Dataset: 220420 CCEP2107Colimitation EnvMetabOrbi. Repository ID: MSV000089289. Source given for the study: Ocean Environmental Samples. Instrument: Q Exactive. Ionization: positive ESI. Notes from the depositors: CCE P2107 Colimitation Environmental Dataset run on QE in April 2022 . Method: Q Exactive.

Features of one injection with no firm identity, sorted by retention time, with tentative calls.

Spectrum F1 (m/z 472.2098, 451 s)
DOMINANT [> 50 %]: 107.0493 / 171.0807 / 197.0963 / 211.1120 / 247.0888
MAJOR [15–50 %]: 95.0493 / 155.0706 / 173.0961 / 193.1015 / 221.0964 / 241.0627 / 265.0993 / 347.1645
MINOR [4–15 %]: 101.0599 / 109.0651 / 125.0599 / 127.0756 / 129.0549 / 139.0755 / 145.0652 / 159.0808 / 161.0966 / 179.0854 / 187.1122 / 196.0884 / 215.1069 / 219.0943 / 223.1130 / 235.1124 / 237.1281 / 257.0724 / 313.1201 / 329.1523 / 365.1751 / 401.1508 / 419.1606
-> Ion formula probably C23H35ClNO7+.

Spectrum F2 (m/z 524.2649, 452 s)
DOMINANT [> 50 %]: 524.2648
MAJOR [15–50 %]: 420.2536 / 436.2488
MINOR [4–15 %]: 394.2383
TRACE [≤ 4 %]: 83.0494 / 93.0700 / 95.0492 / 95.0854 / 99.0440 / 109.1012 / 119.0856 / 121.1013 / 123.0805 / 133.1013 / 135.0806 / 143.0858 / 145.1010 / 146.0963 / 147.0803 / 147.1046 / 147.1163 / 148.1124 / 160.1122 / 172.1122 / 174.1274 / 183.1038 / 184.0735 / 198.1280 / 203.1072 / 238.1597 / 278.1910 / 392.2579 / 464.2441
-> Ion formula probably C30H38NO7+.

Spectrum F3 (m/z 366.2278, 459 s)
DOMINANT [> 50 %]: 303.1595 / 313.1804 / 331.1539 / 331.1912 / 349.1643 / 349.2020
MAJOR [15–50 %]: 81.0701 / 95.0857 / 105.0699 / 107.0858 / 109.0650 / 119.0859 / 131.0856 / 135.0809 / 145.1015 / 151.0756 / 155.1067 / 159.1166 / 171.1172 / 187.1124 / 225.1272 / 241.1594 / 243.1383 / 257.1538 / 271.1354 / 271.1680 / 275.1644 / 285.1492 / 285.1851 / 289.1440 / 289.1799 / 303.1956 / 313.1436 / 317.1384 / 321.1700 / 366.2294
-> Losses from the precursor: NH3 to 349.2020, H2O + NH3 to 331.1912, C2H7N to 321.1700, C3H9NO2 to 275.1644. Ion C20H32NO5+, likely [M+NH4]+ of C20H28O5; structure open.

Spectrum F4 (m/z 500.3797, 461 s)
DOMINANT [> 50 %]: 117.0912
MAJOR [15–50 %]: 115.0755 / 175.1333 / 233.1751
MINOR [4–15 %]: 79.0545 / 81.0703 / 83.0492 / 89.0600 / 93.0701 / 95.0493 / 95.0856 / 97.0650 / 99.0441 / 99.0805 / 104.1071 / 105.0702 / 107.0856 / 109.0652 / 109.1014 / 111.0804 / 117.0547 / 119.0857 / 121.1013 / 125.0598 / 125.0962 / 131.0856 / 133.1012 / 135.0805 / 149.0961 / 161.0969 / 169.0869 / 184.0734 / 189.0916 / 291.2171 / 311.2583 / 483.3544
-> Tentatively PPG (8), CC(O)COC(C)COC(C)COC(C)COC(C)COC(C)COC(C)COC(C)CO or a related isomer (C24H50O9, [M+NH4]+). A better scan would help confirm this.
Structure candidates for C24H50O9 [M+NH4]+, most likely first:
  PPG (8), CC(O)COC(C)COC(C)COC(C)COC(C)COC(C)COC(C)COC(C)CO 27%
  none of these 73%

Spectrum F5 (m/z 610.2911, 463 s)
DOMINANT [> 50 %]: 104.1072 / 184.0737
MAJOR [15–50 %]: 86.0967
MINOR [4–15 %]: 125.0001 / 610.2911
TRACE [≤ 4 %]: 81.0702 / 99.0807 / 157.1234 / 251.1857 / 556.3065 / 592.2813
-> Low-mass fragments fit 104.1072 C5H14NO+, 86.0967 C5H12N+. Often a marker: 104.1072 (choline); isomers are possible. Formula candidates: C27H50NO10P2+ (score 0.63, explains 93%); C32H46NNaO7P+ (score 0.33, explains 93%). The first would be C27H49NO10P2 as [M+H]+.

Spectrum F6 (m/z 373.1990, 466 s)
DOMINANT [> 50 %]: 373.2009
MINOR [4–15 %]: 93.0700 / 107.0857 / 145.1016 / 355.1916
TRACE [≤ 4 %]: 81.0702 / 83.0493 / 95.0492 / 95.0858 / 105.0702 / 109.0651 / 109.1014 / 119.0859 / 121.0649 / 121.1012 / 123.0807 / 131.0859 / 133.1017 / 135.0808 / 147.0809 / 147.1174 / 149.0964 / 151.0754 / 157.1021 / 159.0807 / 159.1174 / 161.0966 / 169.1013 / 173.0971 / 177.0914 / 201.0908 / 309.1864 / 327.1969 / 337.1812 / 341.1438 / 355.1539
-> Ion formula probably C20H30NaO5+.

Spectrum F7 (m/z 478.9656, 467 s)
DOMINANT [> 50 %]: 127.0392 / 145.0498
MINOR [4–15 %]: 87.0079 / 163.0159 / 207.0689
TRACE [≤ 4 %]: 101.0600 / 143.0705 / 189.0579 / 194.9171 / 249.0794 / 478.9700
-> Low-mass fragments fit 145.0498 C6H9O4+, 127.0392 C6H7O3+, 87.0079 C3H3O3+.

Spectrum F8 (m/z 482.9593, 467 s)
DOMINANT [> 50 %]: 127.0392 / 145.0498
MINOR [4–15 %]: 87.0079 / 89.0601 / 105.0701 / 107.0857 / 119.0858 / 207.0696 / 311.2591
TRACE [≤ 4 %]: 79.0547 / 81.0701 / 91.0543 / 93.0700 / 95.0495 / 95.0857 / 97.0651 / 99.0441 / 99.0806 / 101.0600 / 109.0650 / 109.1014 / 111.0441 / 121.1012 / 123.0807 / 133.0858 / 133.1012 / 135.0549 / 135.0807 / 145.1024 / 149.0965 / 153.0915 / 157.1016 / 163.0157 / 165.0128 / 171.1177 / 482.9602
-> Low-mass fragments fit 145.0498 C6H9O4+, 127.0392 C6H7O3+, 107.0857 C8H11+, 87.0079 C3H3O3+.

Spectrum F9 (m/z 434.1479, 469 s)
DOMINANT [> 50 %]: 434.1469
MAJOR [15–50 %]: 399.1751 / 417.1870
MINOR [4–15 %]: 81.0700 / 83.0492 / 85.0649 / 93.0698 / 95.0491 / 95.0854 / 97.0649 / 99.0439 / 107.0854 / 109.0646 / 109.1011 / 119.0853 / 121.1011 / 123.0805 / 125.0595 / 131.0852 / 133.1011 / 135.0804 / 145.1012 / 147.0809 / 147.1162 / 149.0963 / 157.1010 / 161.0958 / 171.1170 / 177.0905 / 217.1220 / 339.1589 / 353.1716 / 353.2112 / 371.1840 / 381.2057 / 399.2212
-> Ion formula C25H21N3NaO3+; adduct and structure open. Another ion of the same compound would help confirm this.

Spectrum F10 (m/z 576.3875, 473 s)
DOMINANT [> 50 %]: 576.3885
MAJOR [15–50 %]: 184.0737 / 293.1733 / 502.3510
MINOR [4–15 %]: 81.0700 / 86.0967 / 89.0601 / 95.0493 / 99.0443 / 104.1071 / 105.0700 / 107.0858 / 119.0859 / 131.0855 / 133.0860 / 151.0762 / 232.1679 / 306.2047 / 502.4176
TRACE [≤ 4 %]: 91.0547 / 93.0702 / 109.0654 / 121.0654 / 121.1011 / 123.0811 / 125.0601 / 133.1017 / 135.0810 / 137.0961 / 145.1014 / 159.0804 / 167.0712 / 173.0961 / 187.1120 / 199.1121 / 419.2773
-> Low-mass fragments fit 107.0858 C8H11+, 105.0700 C8H9+, 104.1071 C5H14NO+, 99.0443 C5H7O2+, 95.0493 C6H7O+, 89.0601 C4H9O2+, 86.0967 C5H12N+, 81.0700 C6H9+. Often a marker: 104.1071 (choline); isomers are possible. Formula candidates: C31H55NNaO7+ (score 0.16, explains 92%).

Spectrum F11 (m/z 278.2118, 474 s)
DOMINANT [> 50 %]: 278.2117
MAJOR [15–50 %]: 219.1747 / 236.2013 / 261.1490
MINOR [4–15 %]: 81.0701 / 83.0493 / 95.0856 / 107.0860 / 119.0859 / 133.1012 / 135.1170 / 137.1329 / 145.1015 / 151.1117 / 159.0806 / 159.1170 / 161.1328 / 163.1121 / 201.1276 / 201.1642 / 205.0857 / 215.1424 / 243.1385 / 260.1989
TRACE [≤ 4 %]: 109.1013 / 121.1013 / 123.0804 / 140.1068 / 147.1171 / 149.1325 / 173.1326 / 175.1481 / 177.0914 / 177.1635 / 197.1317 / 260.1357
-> Losses from the precursor: C2H2O to 236.2013. Ion C17H28NO2+, likely [M+H]+ of C17H27NO2; structure open.

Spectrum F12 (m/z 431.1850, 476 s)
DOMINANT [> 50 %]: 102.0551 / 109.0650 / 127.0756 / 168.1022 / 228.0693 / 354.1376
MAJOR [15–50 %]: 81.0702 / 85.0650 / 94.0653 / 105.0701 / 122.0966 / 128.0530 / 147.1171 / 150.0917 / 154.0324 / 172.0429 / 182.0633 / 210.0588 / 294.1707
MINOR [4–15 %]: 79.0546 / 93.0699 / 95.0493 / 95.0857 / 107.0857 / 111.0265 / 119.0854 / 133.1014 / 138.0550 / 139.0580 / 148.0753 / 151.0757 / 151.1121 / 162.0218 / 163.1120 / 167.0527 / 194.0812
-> Ion formula probably C19H31N2O7S+.

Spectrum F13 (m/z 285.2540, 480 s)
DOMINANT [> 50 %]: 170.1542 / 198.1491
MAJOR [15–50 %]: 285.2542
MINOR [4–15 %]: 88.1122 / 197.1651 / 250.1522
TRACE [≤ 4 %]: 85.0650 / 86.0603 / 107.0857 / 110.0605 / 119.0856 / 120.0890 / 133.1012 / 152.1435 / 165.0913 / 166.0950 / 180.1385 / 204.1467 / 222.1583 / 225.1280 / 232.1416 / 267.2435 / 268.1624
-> [M+H]+ of C16H32N2O2; best candidate, uncertain: N,N'-dipentylhexanediamide, CCCCCNC(=O)CCCCC(=O)NCCCCC. Likely class: Fatty Acyls.
Structure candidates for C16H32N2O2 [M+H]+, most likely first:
  N,N'-dipentylhexanediamide, CCCCCNC(=O)CCCCC(=O)NCCCCC 59%
  N,N'-bis(3-methylbutyl)hexanediamide, CC(C)CCNC(=O)CCCCC(=O)NCCC(C)C 6%
  none of these 35%

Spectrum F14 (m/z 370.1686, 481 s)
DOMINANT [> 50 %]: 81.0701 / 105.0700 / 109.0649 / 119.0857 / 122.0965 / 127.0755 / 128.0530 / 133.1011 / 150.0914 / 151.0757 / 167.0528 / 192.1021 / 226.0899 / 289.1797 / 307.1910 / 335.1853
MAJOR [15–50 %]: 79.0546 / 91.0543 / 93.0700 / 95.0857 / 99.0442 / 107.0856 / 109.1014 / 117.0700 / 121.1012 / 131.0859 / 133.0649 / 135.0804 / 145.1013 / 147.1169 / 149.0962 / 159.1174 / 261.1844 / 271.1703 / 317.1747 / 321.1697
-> Ion C18H28NO5S+, likely [M+H]+ of C18H27NO5S; structure open.

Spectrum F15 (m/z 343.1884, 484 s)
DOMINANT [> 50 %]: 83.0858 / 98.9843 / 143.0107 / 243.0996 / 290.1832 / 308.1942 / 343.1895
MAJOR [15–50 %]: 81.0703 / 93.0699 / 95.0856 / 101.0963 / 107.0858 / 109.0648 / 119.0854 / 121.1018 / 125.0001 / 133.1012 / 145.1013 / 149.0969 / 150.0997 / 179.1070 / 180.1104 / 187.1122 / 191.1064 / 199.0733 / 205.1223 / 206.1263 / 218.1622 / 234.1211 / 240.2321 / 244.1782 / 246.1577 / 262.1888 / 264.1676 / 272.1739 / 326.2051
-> Ion formula probably C19H28NaO4+.

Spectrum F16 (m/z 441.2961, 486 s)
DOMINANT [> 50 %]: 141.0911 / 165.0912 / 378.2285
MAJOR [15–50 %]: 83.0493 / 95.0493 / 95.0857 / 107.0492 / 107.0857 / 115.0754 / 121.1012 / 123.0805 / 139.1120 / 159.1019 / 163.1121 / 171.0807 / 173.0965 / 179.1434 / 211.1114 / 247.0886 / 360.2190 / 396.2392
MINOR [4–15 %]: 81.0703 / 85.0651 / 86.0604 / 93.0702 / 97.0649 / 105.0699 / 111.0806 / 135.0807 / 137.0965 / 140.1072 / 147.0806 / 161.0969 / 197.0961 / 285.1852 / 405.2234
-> Losses from the precursor: C2H7N to 396.2392. Low-mass fragments fit 165.0912 C10H13O2+, 141.0911 C8H13O2+, 139.1120 C9H15O+, 123.0805 C8H11O+, 107.0492 C7H7O+, 95.0857 C7H11+, 95.0493 C6H7O+, 83.0493 C5H7O+. Formula candidates: C23H41N2O6+ (score 0.66, explains 91%).
